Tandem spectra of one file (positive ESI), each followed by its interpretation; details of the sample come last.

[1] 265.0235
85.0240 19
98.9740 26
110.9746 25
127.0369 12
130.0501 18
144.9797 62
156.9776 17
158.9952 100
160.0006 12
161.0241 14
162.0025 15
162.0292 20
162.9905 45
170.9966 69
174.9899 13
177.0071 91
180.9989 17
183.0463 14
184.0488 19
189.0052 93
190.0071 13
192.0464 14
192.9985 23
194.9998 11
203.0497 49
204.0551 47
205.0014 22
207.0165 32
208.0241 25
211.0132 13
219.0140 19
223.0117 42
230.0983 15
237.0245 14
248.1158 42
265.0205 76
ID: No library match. Ranked ion formulas (unconfirmed): C8H10ClN2O6+ (80% of fragment height). Mass differences fit C2H2O to 223.0117, C2H4O2 to 205.0014. Eluted at 0.2 min.

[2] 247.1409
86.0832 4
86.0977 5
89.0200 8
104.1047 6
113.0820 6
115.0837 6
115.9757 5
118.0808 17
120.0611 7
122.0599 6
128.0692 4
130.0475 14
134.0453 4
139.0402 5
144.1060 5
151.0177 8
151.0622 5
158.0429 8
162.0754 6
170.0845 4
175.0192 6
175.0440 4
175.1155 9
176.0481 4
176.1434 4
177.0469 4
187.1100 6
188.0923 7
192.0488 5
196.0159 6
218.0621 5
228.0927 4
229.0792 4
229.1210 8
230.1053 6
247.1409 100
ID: Ion formula C9H19N4O4+; adduct and structure open. This scan alone may not settle the call. Eluted at 0.3 min.

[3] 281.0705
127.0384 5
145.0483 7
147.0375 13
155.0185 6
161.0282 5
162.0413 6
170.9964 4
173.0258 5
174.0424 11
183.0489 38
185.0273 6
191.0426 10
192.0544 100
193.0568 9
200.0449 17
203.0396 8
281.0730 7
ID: Likely calcium adduct ion: CaC12H17O5+. Eluted at 0.2 min.

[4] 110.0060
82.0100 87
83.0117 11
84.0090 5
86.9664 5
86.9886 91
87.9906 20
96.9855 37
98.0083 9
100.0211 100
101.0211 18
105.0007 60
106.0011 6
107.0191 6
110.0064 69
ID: Ion formula C5H4NS+; adduct and structure open. Another ion of the same compound would help confirm this. Much of the strong signal is not assigned to this ion. Eluted at 0.2 min.

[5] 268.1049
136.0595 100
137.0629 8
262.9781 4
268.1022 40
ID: [M+H]+ of C10H13N5O4; a weak lead is Adenosine, Nc1ncnc2c1ncn2C1OC(CO)C(O)C1O or something close to it. This scan alone may not settle the call. Eluted at 0.4 min.
Chance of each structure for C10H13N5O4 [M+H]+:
  0.30 Adenosine, Nc1ncnc2c1ncn2C1OC(CO)C(O)C1O
  0.70 something else

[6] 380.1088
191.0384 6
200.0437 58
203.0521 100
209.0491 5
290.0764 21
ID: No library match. Ranked ion formulas (unconfirmed): C17H22N3O3S2+ (100% of fragment height); C12H24NNaO9P+ (100% of fragment height). Mass differences fit C6H12O6 to 200.0437. Eluted at 0.3 min.

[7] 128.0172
83.0309 2
84.9574 17
86.9587 6
86.9888 7 C3H3OS+
89.9474 3
96.9873 3
100.0211 10 C4H6NS+
102.9682 4
104.9627 3
105.0004 9
110.0060 52 C5H4NS+
111.0049 7
111.9856 3 C4H2NOS+
114.0248 2
118.0346 7
119.0309 6
122.9739 2
123.0114 12
128.0170 100 precursor
ID: Tentatively Pyrithione, On1ccccc1=S (C5H5NOS, [M+H]+). Likely class: Pyridines and derivatives. Eluted at 0.2 min.
Chance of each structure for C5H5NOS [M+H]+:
  0.64 Pyrithione, On1ccccc1=S
  0.36 something else

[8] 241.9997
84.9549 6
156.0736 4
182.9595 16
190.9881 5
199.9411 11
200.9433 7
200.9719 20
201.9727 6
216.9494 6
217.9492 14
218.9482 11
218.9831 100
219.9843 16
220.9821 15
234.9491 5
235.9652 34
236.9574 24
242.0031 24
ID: Likely inorganic or metal-containing ion. Eluted at 0.2 min.

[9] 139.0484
121.0369 94 C4H6N2NaO+
139.0487 100 precursor
ID: Best ion formula, uncertain: C4H8N2NaO2+. Eluted at 0.3 min.

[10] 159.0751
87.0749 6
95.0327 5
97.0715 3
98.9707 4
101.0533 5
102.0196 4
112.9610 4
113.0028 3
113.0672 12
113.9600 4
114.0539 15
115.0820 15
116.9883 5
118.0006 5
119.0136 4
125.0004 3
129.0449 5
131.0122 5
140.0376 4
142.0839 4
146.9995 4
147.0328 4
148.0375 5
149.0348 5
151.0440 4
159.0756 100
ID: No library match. No confident formula. Mass differences fit CH3NO to 114.0539. Eluted at 0.3 min.

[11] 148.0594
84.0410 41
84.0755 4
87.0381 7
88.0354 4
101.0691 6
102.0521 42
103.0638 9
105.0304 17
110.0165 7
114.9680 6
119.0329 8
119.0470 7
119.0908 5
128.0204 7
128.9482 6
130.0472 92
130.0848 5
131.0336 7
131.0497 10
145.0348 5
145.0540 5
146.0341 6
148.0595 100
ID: Ion formula C5H10NO4+; adduct and structure open. Eluted at 0.3 min.

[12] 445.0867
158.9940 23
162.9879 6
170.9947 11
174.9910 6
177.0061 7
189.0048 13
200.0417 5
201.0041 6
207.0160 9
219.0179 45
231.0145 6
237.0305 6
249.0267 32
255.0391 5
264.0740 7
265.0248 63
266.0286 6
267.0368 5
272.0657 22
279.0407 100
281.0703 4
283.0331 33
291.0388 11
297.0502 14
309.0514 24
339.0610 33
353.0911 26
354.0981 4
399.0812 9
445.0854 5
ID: Likely metal adduct ion. This scan alone may not settle the call. Eluted at 0.2 min.

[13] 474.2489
86.0927 23
132.0691 7
132.0996 100 C6H14NO2+
134.1011 9
137.0601 5 C8H9O2+
161.0913 4
163.0750 46 C10H11O2+
188.9828 5
193.0847 5 C11H13O3+
209.0597 4 C14H9O2+
217.0310 5 C8H9O7+
233.0724 4
238.9531 6
239.0594 5
277.0694 6 C14H13O6+
283.0758 5
284.0044 7
288.0699 4
300.0998 5
326.9733 6
337.1342 11
355.0382 5
359.1089 5 C19H19O7+
412.0878 5
428.1617 6
454.1839 5
ID: Best ion formula, uncertain: C26H36NO7+. Eluted at 0.4 min.

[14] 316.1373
105.0308 41 C5H6NaO+
106.0339 6
149.0587 100 C9H9O2+
150.0621 11
ID: Best ion formula, uncertain: C12H23NNaO7+. This spectrum alone may not be enough to confirm it. Eluted at 0.0 min.

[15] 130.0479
84.0407 37 C2H7NNaO+
130.0480 100 precursor
ID: Ion formula C3H9NNaO3+; adduct and structure open. This scan alone may not settle the call. Eluted at 0.3 min.

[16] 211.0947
79.0476 7
89.0565 10
105.0296 29
106.0338 7
109.0640 5 C7H9O+
123.0413 13
126.0601 5
139.0783 7
144.1017 11
149.0586 100 C9H9O2+
150.0594 16
151.0933 8
161.9671 7
164.1056 7
167.0659 9
177.2266 5
179.0337 10
187.9260 6
188.9997 6
190.9818 9
191.0270 5
193.0492 4
194.0852 6
195.1050 10
ID: Tentatively 2-(2-Hydroxyethoxy)ethyl benzoate, O=C(OCCOCCO)c1ccccc1 (C11H14O4, [M+H]+). Likely class: Benzene and substituted derivatives. This scan alone may not settle the call. Eluted at 0.4 min.
Chance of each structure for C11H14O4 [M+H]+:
  0.69 2-(2-Hydroxyethoxy)ethyl benzoate, O=C(OCCOCCO)c1ccccc1
  0.31 something else

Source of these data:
Sample origin: Homo sapiens
MS platform: maXis
Sample metadata: material: skin; clinical group: healthy
Project: DrugMetabolism
MassIVE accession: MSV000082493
